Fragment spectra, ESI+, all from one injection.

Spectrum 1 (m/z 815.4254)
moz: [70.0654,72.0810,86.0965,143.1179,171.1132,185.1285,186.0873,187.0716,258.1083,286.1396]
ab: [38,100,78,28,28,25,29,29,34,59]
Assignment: Low-mass fragments fit 171.1132 C8H15N2O2+, 143.1179 C7H15N2O+, 86.0965 C5H12N+, 72.0810 C4H10N+, 70.0654 C4H8N+. It comes off at 147 s.

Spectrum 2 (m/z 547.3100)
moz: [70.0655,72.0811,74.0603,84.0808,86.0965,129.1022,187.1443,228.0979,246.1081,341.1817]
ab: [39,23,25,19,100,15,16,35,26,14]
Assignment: Low-mass fragments fit 86.0965 C5H12N+, 84.0808 C5H10N+, 74.0603 C3H8NO+, 72.0811 C4H10N+, 70.0655 C4H8N+. It comes off at 147 s.

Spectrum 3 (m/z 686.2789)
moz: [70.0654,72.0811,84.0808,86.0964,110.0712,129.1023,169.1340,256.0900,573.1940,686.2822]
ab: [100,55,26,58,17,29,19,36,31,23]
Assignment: Likely formula C26H45N7O11S ([M+Na]+, ion C26H45N7NaO11S+). Another ion of the same compound would help confirm this. (p = 0.84). It comes off at 147 s.
Fragment ions: 70.0654: C4H8N+; 72.0811: C4H10N+; 84.0808: C5H10N+; 86.0964: C5H12N+; 110.0712: C5H8N3+; 169.1340: C9H17N2O+; 573.1940: C20H34N6NaO10S+; 686.2822: precursor

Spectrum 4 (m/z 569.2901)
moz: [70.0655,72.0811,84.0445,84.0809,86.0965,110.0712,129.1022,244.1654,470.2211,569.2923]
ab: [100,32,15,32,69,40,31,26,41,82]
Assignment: Ion formula probably C23H42N6NaO9+. Another ion of the same compound would help confirm this. (p = 0.82). It comes off at 147 s.
Fragment ions: 70.0655: C4H8N+; 72.0811: C4H10N+; 84.0445: C4H6NO+; 84.0809: C5H10N+; 86.0965: C5H12N+; 110.0712: C5H8N3+; 244.1654: C11H22N3O3+; 470.2211: C18H33N5NaO8+ (loss of C5H9NO); 569.2923: precursor

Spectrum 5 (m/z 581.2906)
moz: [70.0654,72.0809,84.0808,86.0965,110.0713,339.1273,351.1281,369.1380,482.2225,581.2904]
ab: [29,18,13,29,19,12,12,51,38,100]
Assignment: Low-mass fragments fit 110.0713 C5H8N3+, 86.0965 C5H12N+, 84.0808 C5H10N+, 72.0809 C4H10N+, 70.0654 C4H8N+. Formula candidates: C24H42N6NaO9+, score 0.28. It comes off at 148 s.

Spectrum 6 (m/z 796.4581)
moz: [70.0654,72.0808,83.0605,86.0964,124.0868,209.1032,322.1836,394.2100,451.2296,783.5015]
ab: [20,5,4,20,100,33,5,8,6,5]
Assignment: Low-mass fragments fit 124.0868 C6H10N3+, 86.0964 C5H12N+, 70.0654 C4H8N+. It comes off at 148 s.

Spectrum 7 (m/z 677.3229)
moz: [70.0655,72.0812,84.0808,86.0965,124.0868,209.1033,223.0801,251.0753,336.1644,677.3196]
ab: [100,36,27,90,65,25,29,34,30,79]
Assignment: Ion formula probably C28H46N8NaO10+. Another ion of the same compound would help confirm this. (p = 0.73). It comes off at 148 s.
Fragment ions: 70.0655: C4H8N+; 72.0812: C4H10N+; 84.0808: C5H10N+; 86.0965: C5H12N+; 124.0868: C6H10N3+; 209.1033: C9H13N4O2+; 223.0801: C7H12N4NaO3+; 677.3196: precursor

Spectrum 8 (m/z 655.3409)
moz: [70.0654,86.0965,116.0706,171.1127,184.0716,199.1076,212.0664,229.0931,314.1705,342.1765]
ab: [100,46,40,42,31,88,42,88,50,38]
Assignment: Low-mass fragments fit 171.1127 C8H15N2O2+, 116.0706 C5H10NO2+, 86.0965 C5H12N+, 70.0654 C4H8N+. It comes off at 149 s.

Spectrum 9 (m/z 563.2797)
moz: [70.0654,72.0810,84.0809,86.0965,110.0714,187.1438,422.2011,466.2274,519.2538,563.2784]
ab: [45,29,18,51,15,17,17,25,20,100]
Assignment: Ion formula probably C24H40N6NaO8+. (p = 0.65). It comes off at 149 s.
Fragment ions: 70.0654: C4H8N+; 72.0810: C4H10N+; 84.0809: C5H10N+; 86.0965: C5H12N+; 110.0714: C5H8N3+; 187.1438: C9H19N2O2+; 422.2011: C17H29N5NaO6+; 466.2274: C19H33N5NaO7+ (loss of C5H7NO); 519.2538: C22H36N6NaO7+ (loss of C2H4O); 563.2784: precursor

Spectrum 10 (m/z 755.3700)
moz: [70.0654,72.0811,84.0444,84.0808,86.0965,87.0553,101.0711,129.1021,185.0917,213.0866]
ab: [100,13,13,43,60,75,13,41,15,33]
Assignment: Low-mass fragments fit 101.0711 C4H9N2O+, 87.0553 C3H7N2O+, 86.0965 C5H12N+, 84.0808 C5H10N+, 84.0444 C4H6NO+, 72.0811 C4H10N+, 70.0654 C4H8N+. It comes off at 151 s.

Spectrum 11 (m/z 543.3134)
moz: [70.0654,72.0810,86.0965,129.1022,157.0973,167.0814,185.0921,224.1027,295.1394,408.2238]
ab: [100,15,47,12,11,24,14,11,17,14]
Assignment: Likely formula C24H42N6O8 ([M+H]+, ion C24H43N6O8+). This scan alone may not settle the call. (p = 0.81). It comes off at 152 s.
Fragment ions: 70.0654: C4H8N+; 72.0810: C4H10N+; 86.0965: C5H12N+; 157.0973: C7H13N2O2+; 167.0814: C8H11N2O2+; 185.0921: C8H13N2O3+; 224.1027: C10H14N3O3+; 408.2238: C19H30N5O5+

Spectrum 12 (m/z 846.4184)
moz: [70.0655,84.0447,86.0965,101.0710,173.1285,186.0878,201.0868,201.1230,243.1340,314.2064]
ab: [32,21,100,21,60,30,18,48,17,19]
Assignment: Likely formula C35H59N9O15 ([M+H]+, ion C35H60N9O15+). Class: Carboxylic acids and derivatives. (p = 0.87). It comes off at 155 s.
Fragment ions: 70.0655: C4H8N+; 84.0447: C4H6NO+; 86.0965: C5H12N+; 101.0710: C4H9N2O+; 173.1285: C8H17N2O2+; 186.0878: C7H12N3O3+; 201.0868: C8H13N2O4+; 201.1230: C9H17N2O3+; 243.1340: C11H19N2O4+

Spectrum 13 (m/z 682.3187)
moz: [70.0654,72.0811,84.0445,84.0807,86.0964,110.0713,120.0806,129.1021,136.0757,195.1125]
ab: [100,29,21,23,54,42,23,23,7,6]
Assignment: Low-mass fragments fit 136.0757 C8H10NO+, 120.0806 C8H10N+, 110.0713 C5H8N3+, 86.0964 C5H12N+, 84.0807 C5H10N+, 84.0445 C4H6NO+, 72.0811 C4H10N+, 70.0654 C4H8N+. Formula candidates: C33H44N7O9+, score 0.09. It comes off at 155 s.

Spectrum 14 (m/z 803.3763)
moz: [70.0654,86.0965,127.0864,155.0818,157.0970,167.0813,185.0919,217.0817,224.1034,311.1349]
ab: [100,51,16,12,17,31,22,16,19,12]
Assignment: Ion formula probably C33H55N8O15+. Class: Polypeptides. (p = 0.88). It comes off at 156 s.
Fragment ions: 70.0654: C4H8N+; 86.0965: C5H12N+; 127.0864: C6H11N2O+; 155.0818: C7H11N2O2+; 157.0970: C7H13N2O2+; 167.0813: C8H11N2O2+; 185.0919: C8H13N2O3+; 217.0817: C8H13N2O5+; 224.1034: C10H14N3O3+; 311.1349: C13H19N4O5+

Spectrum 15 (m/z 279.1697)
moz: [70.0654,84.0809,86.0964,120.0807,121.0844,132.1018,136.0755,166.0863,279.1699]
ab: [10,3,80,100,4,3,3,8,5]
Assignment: Tentatively H-Leu-Phe-OH, CC(C)CC(N)C(=O)NC(Cc1ccccc1)C(=O)O or a related isomer (C15H22N2O3, [M+H]+). (p = 0.52). It comes off at 157 s.
Structure candidates for C15H22N2O3 [M+H]+, most likely first: H-Leu-Phe-OH, CC(C)CC(N)C(=O)NC(Cc1ccccc1)C(=O)O (0.52); H-Ile-Phe, CCC(C)C(N)C(=O)NC(Cc1ccccc1)C(=O)O (0.06); other (0.42)
Fragment ions: 70.0654: C4H8N+; 86.0964: C5H12N+; 120.0807: C8H10N+; 166.0863: C9H12NO2+; 279.1699: precursor

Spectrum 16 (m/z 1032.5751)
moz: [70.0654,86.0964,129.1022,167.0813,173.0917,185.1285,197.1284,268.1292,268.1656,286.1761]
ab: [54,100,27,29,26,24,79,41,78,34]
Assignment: Low-mass fragments fit 173.0917 C7H13N2O3+, 167.0813 C8H11N2O2+, 86.0964 C5H12N+, 70.0654 C4H8N+. It comes off at 157 s.

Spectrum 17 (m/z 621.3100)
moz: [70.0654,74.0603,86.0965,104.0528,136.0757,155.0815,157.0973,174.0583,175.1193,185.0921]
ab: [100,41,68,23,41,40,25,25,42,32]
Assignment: Low-mass fragments fit 157.0973 C7H13N2O2+, 155.0815 C7H11N2O2+, 136.0757 C8H10NO+, 86.0965 C5H12N+, 74.0603 C3H8NO+, 70.0654 C4H8N+. Formula candidates: C34H45N4O5S+, score 0.11. It comes off at 157 s.

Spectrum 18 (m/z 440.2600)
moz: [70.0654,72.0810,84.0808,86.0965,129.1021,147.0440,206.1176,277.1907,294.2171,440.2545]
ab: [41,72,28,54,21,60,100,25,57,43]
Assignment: Low-mass fragments fit 86.0965 C5H12N+, 84.0808 C5H10N+, 72.0810 C4H10N+, 70.0654 C4H8N+. It comes off at 158 s.

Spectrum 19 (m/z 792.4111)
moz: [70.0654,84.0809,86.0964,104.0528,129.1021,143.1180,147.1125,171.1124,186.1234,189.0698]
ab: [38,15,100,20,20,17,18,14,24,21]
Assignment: Ion formula probably C33H62N9O9S2+. (p = 0.71). It comes off at 159 s.
Fragment ions: 70.0654: C4H8N+; 84.0809: C5H10N+; 86.0964: C5H12N+; 104.0528: C4H10NS+; 143.1180: C7H15N2O+; 147.1125: C6H15N2O2+; 171.1124: C8H15N2O2+; 186.1234: C8H16N3O2+

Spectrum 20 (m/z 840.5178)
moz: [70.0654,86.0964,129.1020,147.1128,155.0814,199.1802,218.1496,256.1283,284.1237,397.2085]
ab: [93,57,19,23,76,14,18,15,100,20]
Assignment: Likely formula C39H69N9O11 ([M+H]+, ion C39H70N9O11+). (p = 0.75). It comes off at 159 s.
Fragment ions: 70.0654: C4H8N+; 86.0964: C5H12N+; 147.1128: C6H15N2O2+; 155.0814: C7H11N2O2+; 199.1802: C11H23N2O+; 218.1496: C9H20N3O3+; 256.1283: C11H18N3O4+; 284.1237: C12H18N3O5+

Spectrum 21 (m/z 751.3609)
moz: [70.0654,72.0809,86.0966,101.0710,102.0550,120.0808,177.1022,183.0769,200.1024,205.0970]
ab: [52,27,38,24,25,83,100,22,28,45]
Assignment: Low-mass fragments fit 120.0808 C8H10N+, 102.0550 C4H8NO2+, 101.0710 C4H9N2O+, 86.0966 C5H12N+, 72.0809 C4H10N+, 70.0654 C4H8N+. Formula candidates: C32H55N4O16+, score 0.10. It comes off at 160 s.

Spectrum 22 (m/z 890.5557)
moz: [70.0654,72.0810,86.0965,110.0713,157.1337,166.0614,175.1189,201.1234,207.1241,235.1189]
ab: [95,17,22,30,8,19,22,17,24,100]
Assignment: Likely formula C41H71N13O9 ([M+H]+, ion C41H72N13O9+). (p = 0.80). It comes off at 160 s.
Fragment ions: 70.0654: C4H8N+; 72.0810: C4H10N+; 86.0965: C5H12N+; 110.0713: C5H8N3+; 157.1337: C8H17N2O+; 166.0614: C7H8N3O2+; 175.1189: C6H15N4O2+; 201.1234: C9H17N2O3+; 207.1241: C10H15N4O+; 235.1189: C11H15N4O2+

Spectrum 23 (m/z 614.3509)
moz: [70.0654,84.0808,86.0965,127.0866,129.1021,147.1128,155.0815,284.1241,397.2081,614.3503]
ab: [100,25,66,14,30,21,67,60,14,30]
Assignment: Ion formula probably C27H48N7O9+. (p = 0.70). It comes off at 160 s.
Fragment ions: 70.0654: C4H8N+; 84.0808: C5H10N+; 86.0965: C5H12N+; 127.0866: C6H11N2O+; 147.1128: C6H15N2O2+; 155.0815: C7H11N2O2+; 284.1241: C12H18N3O5+; 397.2081: C18H29N4O6+; 614.3503: precursor

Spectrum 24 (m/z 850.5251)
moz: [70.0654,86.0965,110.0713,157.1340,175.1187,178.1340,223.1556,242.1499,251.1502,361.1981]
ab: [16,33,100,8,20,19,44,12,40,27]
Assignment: Low-mass fragments fit 157.1340 C8H17N2O+, 110.0713 C5H8N3+, 86.0965 C5H12N+, 70.0654 C4H8N+. It comes off at 161 s.

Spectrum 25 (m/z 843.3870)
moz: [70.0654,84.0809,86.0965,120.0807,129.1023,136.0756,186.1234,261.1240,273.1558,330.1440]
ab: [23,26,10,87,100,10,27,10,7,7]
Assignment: Ion formula probably C39H55N8O13+. Class: Polypeptides. (p = 0.83). It comes off at 162 s.
Fragment ions: 70.0654: C4H8N+; 84.0809: C5H10N+; 86.0965: C5H12N+; 120.0807: C8H10N+; 136.0756: C8H10NO+; 186.1234: C8H16N3O2+; 261.1240: C14H17N2O3+; 273.1558: C11H21N4O4+; 330.1440: C17H20N3O4+

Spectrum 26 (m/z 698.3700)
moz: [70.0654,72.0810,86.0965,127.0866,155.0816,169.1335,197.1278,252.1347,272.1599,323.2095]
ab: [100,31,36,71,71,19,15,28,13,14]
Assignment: Likely formula C31H51N7O11 ([M+H]+, ion C31H52N7O11+). Class: Polypeptides. (p = 0.89). It comes off at 163 s.
Structure candidates for C31H51N7O11 [M+H]+, most likely first: CCC(C)C(NC(=O)C(CCC(=O)O)NC(=O)C(CO)NC(=O)C(NC(=O)C1CCCN1C(=O)C1CCCN1C(=O)CN)C(C)C)C(=O)O (in silico) (0.07); CC(C)CC(NC(=O)C(CCC(=O)O)NC(=O)C(CO)NC(=O)C(NC(=O)C1CCCN1C(=O)C1CCCN1C(=O)CN)C(C)C)C(=O)O (in silico) (0.06); other (0.87)
Fragment ions: 70.0654: C4H8N+; 72.0810: C4H10N+; 86.0965: C5H12N+; 127.0866: C6H11N2O+; 155.0816: C7H11N2O2+; 169.1335: C9H17N2O+; 197.1278: C10H17N2O2+; 252.1347: C12H18N3O3+; 272.1599: C12H22N3O4+

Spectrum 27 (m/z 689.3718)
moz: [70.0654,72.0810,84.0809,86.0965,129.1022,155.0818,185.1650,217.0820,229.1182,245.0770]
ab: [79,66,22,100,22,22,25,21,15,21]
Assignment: Ion formula probably C30H53N6O12+. (p = 0.66). It comes off at 164 s.
Fragment ions: 70.0654: C4H8N+; 72.0810: C4H10N+; 84.0809: C5H10N+; 86.0965: C5H12N+; 155.0818: C7H11N2O2+; 185.1650: C10H21N2O+; 217.0820: C8H13N2O5+; 229.1182: C10H17N2O4+; 245.0770: C9H13N2O6+

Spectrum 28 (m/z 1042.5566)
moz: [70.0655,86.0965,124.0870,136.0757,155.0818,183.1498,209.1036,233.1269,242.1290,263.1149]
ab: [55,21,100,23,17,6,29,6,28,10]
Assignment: Low-mass fragments fit 155.0818 C7H11N2O2+, 136.0757 C8H10NO+, 124.0870 C6H10N3+, 86.0965 C5H12N+, 70.0655 C4H8N+. It comes off at 166 s.

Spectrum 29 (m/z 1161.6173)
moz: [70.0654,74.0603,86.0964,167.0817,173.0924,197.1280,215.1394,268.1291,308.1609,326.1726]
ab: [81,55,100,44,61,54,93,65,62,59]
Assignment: Ion formula probably C50H89N12O17S+. (p = 0.53). It comes off at 166 s.
Fragment ions: 70.0654: C4H8N+; 74.0603: C3H8NO+; 86.0964: C5H12N+; 173.0924: C7H13N2O3+; 197.1280: C10H17N2O2+; 215.1394: C10H19N2O3+

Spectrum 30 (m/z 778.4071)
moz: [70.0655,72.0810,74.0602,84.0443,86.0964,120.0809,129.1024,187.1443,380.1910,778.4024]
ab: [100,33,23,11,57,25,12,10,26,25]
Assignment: Low-mass fragments fit 120.0809 C8H10N+, 86.0964 C5H12N+, 84.0443 C4H6NO+, 74.0602 C3H8NO+, 72.0810 C4H10N+, 70.0655 C4H8N+. It comes off at 166 s.

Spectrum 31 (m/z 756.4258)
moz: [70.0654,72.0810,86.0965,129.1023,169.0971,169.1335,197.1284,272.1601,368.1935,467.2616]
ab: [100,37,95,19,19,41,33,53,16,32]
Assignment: Low-mass fragments fit 169.1335 C9H17N2O+, 169.0971 C8H13N2O2+, 86.0965 C5H12N+, 72.0810 C4H10N+, 70.0654 C4H8N+. Formula candidates: C37H62N3O13+, score 0.09. It comes off at 167 s.

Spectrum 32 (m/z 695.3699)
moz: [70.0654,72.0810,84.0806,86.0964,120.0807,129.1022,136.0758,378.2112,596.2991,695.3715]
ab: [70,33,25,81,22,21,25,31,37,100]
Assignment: Low-mass fragments fit 136.0758 C8H10NO+, 120.0807 C8H10N+, 86.0964 C5H12N+, 84.0806 C5H10N+, 72.0810 C4H10N+, 70.0654 C4H8N+. It comes off at 167 s.

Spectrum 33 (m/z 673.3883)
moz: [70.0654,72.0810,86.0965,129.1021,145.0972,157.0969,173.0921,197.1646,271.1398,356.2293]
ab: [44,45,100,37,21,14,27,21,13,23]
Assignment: Low-mass fragments fit 173.0921 C7H13N2O3+, 157.0969 C7H13N2O2+, 145.0972 C6H13N2O2+, 86.0965 C5H12N+, 72.0810 C4H10N+, 70.0654 C4H8N+. It comes off at 167 s.

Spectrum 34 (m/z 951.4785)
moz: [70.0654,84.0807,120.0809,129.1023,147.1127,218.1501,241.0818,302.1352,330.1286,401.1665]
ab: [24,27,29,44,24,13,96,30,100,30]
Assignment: Low-mass fragments fit 147.1127 C6H15N2O2+, 120.0809 C8H10N+, 84.0807 C5H10N+, 70.0654 C4H8N+. It comes off at 168 s.

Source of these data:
Source: Mus musculus
MS platform: Q Exactive
Study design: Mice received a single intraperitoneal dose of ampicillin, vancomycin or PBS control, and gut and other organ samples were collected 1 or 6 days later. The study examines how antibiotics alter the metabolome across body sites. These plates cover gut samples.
Extract: methanol-water (1:1)
Method: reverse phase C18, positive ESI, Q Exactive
Material: ileum
Title: ABX 3D Mouse Plates 1-16
Tags: 3DMouse
